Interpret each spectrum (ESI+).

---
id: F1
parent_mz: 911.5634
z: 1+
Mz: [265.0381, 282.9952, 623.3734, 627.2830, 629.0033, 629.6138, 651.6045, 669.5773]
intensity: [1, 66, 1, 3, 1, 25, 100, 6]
assignment: [null, null, null, null, null, null, "C43H80NaO2+", null]
Assignment: C47H85NaO13P+; most likely C47H85O13P as [M+Na]+. No structure assigned. This scan alone may not settle the call. Estimated probability 0.76. Elutes at 1090 s.

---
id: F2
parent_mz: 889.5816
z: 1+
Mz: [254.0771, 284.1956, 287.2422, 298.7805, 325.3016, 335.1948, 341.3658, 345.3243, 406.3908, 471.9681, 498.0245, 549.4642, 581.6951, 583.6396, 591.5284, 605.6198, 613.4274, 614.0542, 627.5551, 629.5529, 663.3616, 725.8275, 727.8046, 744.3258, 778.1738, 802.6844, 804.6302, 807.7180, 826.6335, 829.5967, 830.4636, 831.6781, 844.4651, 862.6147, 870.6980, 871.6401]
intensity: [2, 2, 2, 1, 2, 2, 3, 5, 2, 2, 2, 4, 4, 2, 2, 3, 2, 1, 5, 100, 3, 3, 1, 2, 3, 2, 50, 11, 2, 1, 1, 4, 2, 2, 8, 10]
assignment: [null, null, null, null, null, null, null, null, null, null, null, null, null, null, null, null, null, null, "C38H75O6+", "C41H73O4+", null, null, null, null, null, null, null, null, null, null, null, null, null, null, null, null]
Assignment: Probably PI 38:3, C47H85O13P, as [M+H]+. Estimated probability 0.75. Elutes at 1090 s.

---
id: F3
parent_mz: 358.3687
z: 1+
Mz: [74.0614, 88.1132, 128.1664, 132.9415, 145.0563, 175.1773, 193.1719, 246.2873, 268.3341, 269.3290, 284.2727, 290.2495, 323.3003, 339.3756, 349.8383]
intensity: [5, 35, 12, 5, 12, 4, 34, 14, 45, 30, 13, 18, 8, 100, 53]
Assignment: Tentative composition C22H48NO2+. Elutes at 1092 s.

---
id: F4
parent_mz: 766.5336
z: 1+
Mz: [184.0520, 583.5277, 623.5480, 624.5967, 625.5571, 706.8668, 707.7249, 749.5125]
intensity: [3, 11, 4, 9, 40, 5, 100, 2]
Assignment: The ion is C41H78NNaO8P+. This scan alone may not settle the call. Some main peaks are unassigned, so the spectrum may be mixed. Elutes at 1093 s.

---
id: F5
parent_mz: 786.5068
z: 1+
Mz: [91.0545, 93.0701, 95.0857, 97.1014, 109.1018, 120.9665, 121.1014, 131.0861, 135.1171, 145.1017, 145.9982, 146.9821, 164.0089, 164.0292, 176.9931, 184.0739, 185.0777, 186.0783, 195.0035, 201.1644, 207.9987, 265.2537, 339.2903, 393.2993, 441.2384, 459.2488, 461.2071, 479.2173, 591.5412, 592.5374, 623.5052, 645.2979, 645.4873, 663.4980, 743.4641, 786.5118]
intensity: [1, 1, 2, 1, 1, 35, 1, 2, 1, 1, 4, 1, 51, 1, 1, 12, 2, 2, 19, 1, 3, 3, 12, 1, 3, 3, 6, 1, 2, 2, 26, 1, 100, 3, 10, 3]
assignment: [null, null, null, null, null, null, null, null, null, null, null, null, "C2H8NNaO4P+", null, null, null, null, null, "C3H9NaO6P+", null, null, null, "C21H39O3+", null, null, null, "C23H35NaO6P+", null, null, null, null, null, null, null, "C41H69NaO8P+ (C2H5N lost)", "C43H74NNaO8P+ precursor"]
Assignment: Tentative composition C43H74NNaO8P+. Likely class: Glycerophospholipids. Estimated probability 0.80. Elutes at 1095 s.

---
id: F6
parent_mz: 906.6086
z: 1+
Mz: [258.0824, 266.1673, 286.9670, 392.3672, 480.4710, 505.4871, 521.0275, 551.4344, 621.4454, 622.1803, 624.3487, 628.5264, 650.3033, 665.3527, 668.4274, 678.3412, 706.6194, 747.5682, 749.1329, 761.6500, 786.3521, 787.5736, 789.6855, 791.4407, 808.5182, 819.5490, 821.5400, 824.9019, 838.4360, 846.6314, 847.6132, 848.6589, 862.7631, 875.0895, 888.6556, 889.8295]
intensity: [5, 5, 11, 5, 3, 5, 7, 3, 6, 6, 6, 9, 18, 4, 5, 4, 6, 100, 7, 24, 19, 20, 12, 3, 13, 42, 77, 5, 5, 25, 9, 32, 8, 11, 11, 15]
assignment: ["C7H16NO9+", null, null, null, null, null, null, null, null, null, null, null, null, null, null, null, "C40H84NO8+", "C45H80O6P+", null, "C44H89O9+", null, "C40H84O12P+", null, null, null, null, "C42H80NO12P+•", null, null, null, null, null, null, null, null, null]
Assignment: Tentative composition C47H89NO13P+. This scan alone may not settle the call. Estimated probability 0.72. Elutes at 1097 s.

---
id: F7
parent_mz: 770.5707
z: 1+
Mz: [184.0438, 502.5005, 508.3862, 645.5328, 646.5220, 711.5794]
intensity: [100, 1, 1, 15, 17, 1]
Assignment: Tentative composition C43H81NO8P+. This scan alone may not settle the call. Estimated probability 0.81. Elutes at 1102 s.

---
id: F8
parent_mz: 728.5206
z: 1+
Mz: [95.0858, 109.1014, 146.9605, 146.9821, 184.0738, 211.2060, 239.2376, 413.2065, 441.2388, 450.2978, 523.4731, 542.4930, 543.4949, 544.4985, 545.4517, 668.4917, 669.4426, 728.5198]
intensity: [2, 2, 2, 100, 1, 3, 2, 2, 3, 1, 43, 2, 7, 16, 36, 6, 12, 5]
assignment: [null, null, null, "C2H5NaO4P+", null, null, null, null, null, null, null, null, null, null, null, null, null, "C38H76NNaO8P+ precursor"]
Assignment: C38H76NNaO8P+; most likely C38H76NO8P as [M+Na]+. No structure assigned. Likely class: Glycerophospholipids. Estimated probability 0.90. Elutes at 1109 s.

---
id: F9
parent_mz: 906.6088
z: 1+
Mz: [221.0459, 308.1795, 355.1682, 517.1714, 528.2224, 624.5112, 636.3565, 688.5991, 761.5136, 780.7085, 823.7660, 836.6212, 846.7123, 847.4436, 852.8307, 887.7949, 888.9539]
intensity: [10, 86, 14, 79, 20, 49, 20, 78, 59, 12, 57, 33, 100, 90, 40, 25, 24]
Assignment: Tentative composition C47H89NO13P+. Another ion of the same compound would help confirm this. Elutes at 1117 s.

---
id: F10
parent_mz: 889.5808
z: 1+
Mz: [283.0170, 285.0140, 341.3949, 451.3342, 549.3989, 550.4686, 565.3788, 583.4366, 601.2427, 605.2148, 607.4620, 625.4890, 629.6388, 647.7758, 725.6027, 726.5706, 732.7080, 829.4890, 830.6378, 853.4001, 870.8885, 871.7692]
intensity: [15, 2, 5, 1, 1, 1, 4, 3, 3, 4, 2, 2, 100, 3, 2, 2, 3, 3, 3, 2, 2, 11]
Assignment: The ion is C47H86O13P+. Another ion of the same compound would help confirm this. Some main peaks are unassigned, so the spectrum may be mixed. Elutes at 1121 s.

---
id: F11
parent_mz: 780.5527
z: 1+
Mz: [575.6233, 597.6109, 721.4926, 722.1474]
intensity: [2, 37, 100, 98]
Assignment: The ion is C42H80NNaO8P+. This scan alone may not settle the call. Some main peaks are unassigned, so the spectrum may be mixed. Elutes at 1130 s.

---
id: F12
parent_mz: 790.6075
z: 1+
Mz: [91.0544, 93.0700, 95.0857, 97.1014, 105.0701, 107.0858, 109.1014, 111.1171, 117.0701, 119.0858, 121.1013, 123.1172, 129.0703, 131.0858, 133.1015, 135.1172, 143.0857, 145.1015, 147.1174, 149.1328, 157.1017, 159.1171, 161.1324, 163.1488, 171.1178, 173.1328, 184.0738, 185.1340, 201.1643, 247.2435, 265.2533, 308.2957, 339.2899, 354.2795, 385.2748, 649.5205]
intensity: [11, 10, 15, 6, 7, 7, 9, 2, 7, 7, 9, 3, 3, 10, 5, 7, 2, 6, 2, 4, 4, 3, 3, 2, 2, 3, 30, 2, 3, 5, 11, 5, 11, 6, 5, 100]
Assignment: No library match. No formula scored well. By mass alone: 145.1015 C11H13+, 135.1172 C10H15+, 133.1015 C10H13+, 131.0858 C10H11+, 121.1013 C9H13+, 119.0858 C9H11+, 117.0701 C9H9+, 109.1014 C8H13+, 107.0858 C8H11+, 105.0701 C8H9+, 97.1014 C7H13+, 95.0857 C7H11+, 93.0700 C7H9+, 91.0544 C7H7+. Elutes at 1135 s.

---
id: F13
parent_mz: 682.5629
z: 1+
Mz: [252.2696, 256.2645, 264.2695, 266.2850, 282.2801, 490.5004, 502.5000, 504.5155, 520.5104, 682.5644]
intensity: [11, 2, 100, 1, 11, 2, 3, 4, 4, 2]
assignment: ["C17H34N+", null, "C18H34N+", null, "C18H36NO+", null, null, "C34H66NO+", null, "C40H76NO7+ precursor"]
Assignment: Probably HexCer 34:1;O2, C40H77NO8, as [M+H-H2O]+. Estimated probability 0.81. Elutes at 1152 s.

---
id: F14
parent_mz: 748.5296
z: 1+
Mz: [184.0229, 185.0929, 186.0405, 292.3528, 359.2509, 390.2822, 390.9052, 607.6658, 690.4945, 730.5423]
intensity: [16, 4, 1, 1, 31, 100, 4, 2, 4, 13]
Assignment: The ion is C43H75NO7P+. This scan alone may not settle the call. Elutes at 1153 s.

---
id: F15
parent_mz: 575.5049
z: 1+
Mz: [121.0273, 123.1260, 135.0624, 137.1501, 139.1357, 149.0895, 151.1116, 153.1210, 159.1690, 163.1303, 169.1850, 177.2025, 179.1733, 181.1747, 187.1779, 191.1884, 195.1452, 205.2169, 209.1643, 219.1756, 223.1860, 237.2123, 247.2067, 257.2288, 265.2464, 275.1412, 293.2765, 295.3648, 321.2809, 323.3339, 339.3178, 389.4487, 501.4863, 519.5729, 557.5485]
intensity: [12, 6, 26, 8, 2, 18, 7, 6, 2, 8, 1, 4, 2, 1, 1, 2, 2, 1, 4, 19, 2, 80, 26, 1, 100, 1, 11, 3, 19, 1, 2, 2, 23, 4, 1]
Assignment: Tentative composition C37H67O4+. This scan alone may not settle the call. Some main peaks are unassigned, so the spectrum may be mixed. Elutes at 1160 s.

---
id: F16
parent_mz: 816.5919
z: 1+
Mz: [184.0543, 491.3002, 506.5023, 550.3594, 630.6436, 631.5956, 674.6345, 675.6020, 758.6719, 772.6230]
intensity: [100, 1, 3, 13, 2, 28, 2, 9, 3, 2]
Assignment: Tentative composition C48H83NO7P+. This scan alone may not settle the call. Some main peaks are unassigned, so the spectrum may be mixed. Elutes at 1168 s.

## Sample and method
Organism: Homo sapiens
Mass spectrometer: LTQ Orbitrap Velos
Study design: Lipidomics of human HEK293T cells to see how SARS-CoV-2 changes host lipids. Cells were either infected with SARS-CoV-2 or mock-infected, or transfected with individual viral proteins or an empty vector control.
Time: 48 h
Treatment: viral protein orf6 plasmid
Strain: HEK293T
Material: cells
Project: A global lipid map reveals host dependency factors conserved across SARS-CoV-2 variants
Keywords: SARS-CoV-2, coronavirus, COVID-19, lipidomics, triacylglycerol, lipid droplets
